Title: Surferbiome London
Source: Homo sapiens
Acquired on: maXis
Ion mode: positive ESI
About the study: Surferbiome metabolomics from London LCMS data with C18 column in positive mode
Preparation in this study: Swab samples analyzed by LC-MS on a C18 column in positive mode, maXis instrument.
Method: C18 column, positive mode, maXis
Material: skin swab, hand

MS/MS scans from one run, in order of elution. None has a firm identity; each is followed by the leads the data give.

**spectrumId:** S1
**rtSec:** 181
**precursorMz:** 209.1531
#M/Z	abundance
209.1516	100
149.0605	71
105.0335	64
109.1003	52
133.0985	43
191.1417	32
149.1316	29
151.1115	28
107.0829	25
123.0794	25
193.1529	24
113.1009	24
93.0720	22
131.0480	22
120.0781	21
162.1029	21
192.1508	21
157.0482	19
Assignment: Precursor loses H2O to 191.1417, C2H4O2 to 149.1316. Peaks explained: 191.1417 C13H19O+, 109.1003 C8H13+, 105.0335 C7H5O+. Best ion formula, uncertain: C13H21O2+.

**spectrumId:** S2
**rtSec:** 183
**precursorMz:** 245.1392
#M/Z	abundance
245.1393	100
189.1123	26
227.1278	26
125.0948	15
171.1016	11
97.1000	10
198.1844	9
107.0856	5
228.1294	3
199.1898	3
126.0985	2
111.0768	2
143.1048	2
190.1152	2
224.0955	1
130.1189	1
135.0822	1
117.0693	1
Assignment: Precursor loses H2O to 227.1278. Ranked ion formulas (unconfirmed): C12H21O5+ (59% of fragment height); C13H17N4O+ (51% of fragment height). Top candidate: [M+H]+ of C12H20O5. If C12H21O5+: fragments: 227.1278 C12H19O4+, 189.1123 C9H17O4+, 171.1016 C9H15O3+, 125.0948 C8H13O+, 107.0856 C8H11+, 97.1000 C7H13+. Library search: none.

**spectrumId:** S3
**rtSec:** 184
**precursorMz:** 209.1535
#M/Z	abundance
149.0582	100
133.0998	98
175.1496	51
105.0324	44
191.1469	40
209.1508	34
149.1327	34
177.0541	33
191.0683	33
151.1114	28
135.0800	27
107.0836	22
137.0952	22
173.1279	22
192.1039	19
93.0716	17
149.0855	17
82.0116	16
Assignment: Precursor loses C2H4O2 to 149.1327. Assigned ions: 151.1114 C10H15O+, 149.1327 C11H17+, 133.0998 C10H13+, 105.0324 C7H5O+. The ion is C13H21O2+. Some main peaks are unassigned, so the spectrum may be mixed.

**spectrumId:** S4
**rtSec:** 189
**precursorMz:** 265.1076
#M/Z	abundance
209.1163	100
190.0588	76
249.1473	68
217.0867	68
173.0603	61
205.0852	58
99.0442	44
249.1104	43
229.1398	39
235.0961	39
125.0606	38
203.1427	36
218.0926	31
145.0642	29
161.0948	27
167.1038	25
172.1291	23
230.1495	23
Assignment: Precursor loses CH2O to 235.0961, C2H4O2 to 205.0852. Best ion formula, uncertain: C14H17O5+.

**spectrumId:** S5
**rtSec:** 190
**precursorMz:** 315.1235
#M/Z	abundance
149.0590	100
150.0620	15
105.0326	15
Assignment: [M+H]+ of C18H18O5, probably Diethylene glycol dibenzoate, O=C(OCCOCCOC(=O)c1ccccc1)c1ccccc1. Class: Benzene and substituted derivatives. This scan alone may not settle the call. (p = 0.84).
Structure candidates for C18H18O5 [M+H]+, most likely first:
  Diethylene glycol dibenzoate, O=C(OCCOCCOC(=O)c1ccccc1)c1ccccc1, p=84%
  something else, p=16%

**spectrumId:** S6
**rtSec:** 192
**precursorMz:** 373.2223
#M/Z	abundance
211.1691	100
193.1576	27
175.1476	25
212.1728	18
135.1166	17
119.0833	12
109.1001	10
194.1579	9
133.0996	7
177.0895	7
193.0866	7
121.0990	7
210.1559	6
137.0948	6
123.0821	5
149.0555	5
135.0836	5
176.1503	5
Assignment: Precursor loses C6H10O5 to 211.1691, C6H12O6 to 193.1576. Likely formula C19H32O7 ([M+H]+, ion C19H33O7+). This scan alone may not settle the call. (p = 0.87)

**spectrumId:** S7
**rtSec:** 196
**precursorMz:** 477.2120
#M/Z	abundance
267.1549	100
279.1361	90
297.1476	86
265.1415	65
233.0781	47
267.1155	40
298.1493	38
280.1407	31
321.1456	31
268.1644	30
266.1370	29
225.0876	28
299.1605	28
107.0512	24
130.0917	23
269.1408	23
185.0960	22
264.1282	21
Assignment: Precursor loses C6H12O6 to 297.1476. Best ion formula, uncertain: C25H33O9+. Another ion of the same compound would help confirm this. Some main peaks are unassigned, so the spectrum may be mixed.

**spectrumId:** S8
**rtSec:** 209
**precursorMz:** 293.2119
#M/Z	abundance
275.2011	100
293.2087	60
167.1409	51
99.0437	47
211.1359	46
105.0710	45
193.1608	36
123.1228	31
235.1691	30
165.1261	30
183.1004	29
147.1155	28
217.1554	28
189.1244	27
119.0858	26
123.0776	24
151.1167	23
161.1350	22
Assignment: Precursor loses H2O to 275.2011. Fragment formulas: 275.2011 C18H27O2+, 99.0437 C5H7O2+. The ion is C18H29O3+. Some main peaks are unassigned, so the spectrum may be mixed.

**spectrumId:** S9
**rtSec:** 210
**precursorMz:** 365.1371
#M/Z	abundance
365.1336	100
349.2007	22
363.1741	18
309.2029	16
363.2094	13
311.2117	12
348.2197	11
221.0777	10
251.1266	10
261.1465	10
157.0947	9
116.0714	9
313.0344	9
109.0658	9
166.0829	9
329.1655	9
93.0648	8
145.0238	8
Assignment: The ion is C20H22NaO5+. Another ion of the same compound would help confirm this.

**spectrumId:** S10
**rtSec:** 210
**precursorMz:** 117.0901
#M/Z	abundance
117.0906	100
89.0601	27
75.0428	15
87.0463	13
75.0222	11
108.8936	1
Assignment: Precursor loses C3H6 to 75.0428. Fragments with one fitting formula: 89.0601 C4H9O2+, 75.0428 C3H7O2+. Possible markers: 89.0601 (polyethylene glycol unit). Formula: undetermined. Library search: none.

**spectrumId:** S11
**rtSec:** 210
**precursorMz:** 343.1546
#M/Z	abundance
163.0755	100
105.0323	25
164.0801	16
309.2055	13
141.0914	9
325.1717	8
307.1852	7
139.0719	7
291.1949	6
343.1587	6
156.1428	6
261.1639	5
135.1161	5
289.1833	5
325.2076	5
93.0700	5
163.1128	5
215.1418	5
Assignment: [M+H]+ of C20H22O5; probably Di(propylene glycol) dibenzoate, CC(COCC(C)OC(=O)c1ccccc1)OC(=O)c1ccccc1 or a near isomer. (p = 0.75).
Structure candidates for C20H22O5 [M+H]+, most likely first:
  Di(propylene glycol) dibenzoate, CC(COCC(C)OC(=O)c1ccccc1)OC(=O)c1ccccc1, p=43%
  2-(2-benzoyloxypropoxy)propyl benzoate, CC(COC(=O)c1ccccc1)OCC(C)OC(=O)c1ccccc1, p=5%
  3-(3-benzoyloxypropoxy)propyl benzoate, O=C(OCCCOCCCOC(=O)c1ccccc1)c1ccccc1, p=5%
  something else, p=47%

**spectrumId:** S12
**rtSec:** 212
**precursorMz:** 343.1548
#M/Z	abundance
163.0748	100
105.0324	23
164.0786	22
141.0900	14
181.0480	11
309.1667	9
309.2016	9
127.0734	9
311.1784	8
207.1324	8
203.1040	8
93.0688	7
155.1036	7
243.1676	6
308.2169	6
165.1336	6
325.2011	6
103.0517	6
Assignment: [M+H]+ of C20H22O5; probably Di(propylene glycol) dibenzoate, CC(COCC(C)OC(=O)c1ccccc1)OC(=O)c1ccccc1 or a near isomer. (p = 0.75).
Structure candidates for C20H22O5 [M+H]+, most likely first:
  Di(propylene glycol) dibenzoate, CC(COCC(C)OC(=O)c1ccccc1)OC(=O)c1ccccc1, p=43%
  2-(2-benzoyloxypropoxy)propyl benzoate, CC(COC(=O)c1ccccc1)OCC(C)OC(=O)c1ccccc1, p=6%
  something else, p=51%

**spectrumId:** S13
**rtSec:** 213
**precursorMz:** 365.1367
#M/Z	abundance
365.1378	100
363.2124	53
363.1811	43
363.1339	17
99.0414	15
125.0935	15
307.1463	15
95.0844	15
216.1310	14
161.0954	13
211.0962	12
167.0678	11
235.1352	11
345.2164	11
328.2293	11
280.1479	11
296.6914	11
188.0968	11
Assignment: Fragments with one fitting formula: 95.0844 C7H11+. Formula: undetermined. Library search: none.

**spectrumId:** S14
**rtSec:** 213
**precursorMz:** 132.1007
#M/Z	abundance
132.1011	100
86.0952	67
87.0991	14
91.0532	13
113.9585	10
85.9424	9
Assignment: Precursor loses CH2O2 to 86.0952. Fragments with one fitting formula: 86.0952 C5H12N+. Possible markers: 86.0952 (leucine or isoleucine immonium). Formula: undetermined. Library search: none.

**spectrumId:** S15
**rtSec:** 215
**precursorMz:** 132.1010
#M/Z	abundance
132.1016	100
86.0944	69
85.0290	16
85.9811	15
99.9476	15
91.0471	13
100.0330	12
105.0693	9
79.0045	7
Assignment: Precursor loses CH2O2 to 86.0944. Formula: undetermined. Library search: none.

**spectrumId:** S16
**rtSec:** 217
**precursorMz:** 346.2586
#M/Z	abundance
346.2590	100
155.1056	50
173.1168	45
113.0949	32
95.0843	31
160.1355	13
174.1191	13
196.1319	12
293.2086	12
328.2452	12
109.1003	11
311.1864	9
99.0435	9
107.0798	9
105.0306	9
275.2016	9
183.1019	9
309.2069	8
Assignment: Precursor loses H2O to 328.2452. Fragments: 173.1168 C9H17O3+, 155.1056 C9H15O2+, 113.0949 C7H13O+. Best ion formula, uncertain: C18H36NO5+. (p = 0.81)

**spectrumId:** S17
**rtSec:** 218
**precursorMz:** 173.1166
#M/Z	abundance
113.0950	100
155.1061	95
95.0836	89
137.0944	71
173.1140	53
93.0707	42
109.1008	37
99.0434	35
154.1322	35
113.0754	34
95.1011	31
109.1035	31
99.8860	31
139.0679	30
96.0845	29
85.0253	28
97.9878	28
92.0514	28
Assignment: Precursor loses H2O to 155.1061, 2 H2O to 137.0944, C2H4O2 to 113.0950, CH2O2 + H2O to 109.1008. Fragments with one fitting formula: 109.1008 C8H13+. Formula: undetermined. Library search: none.

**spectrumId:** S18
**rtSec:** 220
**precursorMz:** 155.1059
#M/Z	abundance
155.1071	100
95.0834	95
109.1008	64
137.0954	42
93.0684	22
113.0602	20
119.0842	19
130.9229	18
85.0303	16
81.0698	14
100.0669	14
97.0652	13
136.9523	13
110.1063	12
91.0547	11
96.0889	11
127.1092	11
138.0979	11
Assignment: Precursor loses H2O to 137.0954, 2 H2O to 119.0842, CH2O2 to 109.1008, C2H4O2 to 95.0834. The ion is C9H15O2+. This scan alone may not settle the call.

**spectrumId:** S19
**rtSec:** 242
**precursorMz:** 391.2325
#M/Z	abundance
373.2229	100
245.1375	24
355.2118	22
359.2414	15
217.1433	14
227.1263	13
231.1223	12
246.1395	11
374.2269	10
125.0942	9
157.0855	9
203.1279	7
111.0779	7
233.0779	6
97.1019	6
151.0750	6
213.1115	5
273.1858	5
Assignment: The ion is C19H35O8+.

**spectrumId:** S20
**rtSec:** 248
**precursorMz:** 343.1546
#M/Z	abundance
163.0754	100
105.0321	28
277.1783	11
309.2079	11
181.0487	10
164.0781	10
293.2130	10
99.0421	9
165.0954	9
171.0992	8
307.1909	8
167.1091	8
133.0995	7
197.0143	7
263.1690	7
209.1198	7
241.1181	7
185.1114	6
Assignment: [M+H]+ of C20H22O5; probably Di(propylene glycol) dibenzoate, CC(COCC(C)OC(=O)c1ccccc1)OC(=O)c1ccccc1 or a near isomer. (p = 0.74).
Structure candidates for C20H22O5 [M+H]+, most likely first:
  Di(propylene glycol) dibenzoate, CC(COCC(C)OC(=O)c1ccccc1)OC(=O)c1ccccc1, p=43%
  3-(3-benzoyloxypropoxy)propyl benzoate, O=C(OCCCOCCCOC(=O)c1ccccc1)c1ccccc1, p=7%
  2-(2-benzoyloxypropoxy)propyl benzoate, CC(COC(=O)c1ccccc1)OCC(C)OC(=O)c1ccccc1, p=5%
  something else, p=45%

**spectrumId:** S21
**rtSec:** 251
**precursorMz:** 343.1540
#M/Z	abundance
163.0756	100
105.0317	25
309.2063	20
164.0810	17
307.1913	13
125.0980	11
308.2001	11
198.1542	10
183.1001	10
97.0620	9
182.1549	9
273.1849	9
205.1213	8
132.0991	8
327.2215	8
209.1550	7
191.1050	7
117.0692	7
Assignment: [M+H]+ of C20H22O5; probably Di(propylene glycol) dibenzoate, CC(COCC(C)OC(=O)c1ccccc1)OC(=O)c1ccccc1 or a near isomer. Some main peaks are unassigned, so the spectrum may be mixed.

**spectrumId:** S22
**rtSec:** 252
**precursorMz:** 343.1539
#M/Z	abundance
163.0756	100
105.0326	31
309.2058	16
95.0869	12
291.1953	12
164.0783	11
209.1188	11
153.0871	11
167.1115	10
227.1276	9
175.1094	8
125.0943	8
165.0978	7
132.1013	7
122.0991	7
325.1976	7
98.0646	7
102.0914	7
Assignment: [M+H]+ of C20H22O5; probably Di(propylene glycol) dibenzoate, CC(COCC(C)OC(=O)c1ccccc1)OC(=O)c1ccccc1 or a near isomer. (p = 0.75).
Structure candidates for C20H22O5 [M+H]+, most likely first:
  Di(propylene glycol) dibenzoate, CC(COCC(C)OC(=O)c1ccccc1)OC(=O)c1ccccc1, p=43%
  2-(2-benzoyloxypropoxy)propyl benzoate, CC(COC(=O)c1ccccc1)OCC(C)OC(=O)c1ccccc1, p=7%
  3-(3-benzoyloxypropoxy)propyl benzoate, O=C(OCCCOCCCOC(=O)c1ccccc1)c1ccccc1, p=6%
  something else, p=44%

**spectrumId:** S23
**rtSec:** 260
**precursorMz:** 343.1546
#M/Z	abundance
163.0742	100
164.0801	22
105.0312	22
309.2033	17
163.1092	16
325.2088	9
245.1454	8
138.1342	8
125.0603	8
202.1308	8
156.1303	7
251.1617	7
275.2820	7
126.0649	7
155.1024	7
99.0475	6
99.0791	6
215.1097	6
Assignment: [M+H]+ of C20H22O5; a weak lead is Di(propylene glycol) dibenzoate, CC(COCC(C)OC(=O)c1ccccc1)OC(=O)c1ccccc1 or something close to it. (p = 0.69).
Structure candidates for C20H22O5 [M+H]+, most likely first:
  Di(propylene glycol) dibenzoate, CC(COCC(C)OC(=O)c1ccccc1)OC(=O)c1ccccc1, p=41%
  2-(2-benzoyloxypropoxy)propyl benzoate, CC(COC(=O)c1ccccc1)OCC(C)OC(=O)c1ccccc1, p=6%
  something else, p=53%

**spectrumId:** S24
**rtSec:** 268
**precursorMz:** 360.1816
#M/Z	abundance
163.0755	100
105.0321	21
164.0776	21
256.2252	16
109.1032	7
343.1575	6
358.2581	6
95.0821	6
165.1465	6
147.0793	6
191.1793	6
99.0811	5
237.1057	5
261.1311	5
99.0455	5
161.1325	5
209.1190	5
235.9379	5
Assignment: Best ion formula, uncertain: C20H26NO5+. (p = 0.84)

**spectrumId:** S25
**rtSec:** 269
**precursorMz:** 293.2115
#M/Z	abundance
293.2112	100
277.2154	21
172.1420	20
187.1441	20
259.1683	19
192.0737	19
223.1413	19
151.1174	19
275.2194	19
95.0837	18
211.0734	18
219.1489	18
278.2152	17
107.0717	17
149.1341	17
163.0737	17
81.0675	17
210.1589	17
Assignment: Peaks explained: 259.1683 C17H23O2+, 163.0737 C10H11O2+. Best ion formula, uncertain: C18H29O3+. Some main peaks are unassigned, so the spectrum may be mixed.
